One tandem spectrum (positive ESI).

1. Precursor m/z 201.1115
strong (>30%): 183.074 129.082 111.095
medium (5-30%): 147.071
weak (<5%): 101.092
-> Ion formula probably C10H17O4+. This scan alone may not settle the call. Much of the strong signal is not assigned to this ion. Elutes at 6.3 min.

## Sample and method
Sample origin: Homo sapiens
Instrument: LTQ Orbitrap Velos (Thermo Scientific)
Study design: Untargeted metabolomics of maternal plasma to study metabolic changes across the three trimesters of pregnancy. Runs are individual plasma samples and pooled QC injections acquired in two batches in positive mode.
Material: maternal plasma
Title: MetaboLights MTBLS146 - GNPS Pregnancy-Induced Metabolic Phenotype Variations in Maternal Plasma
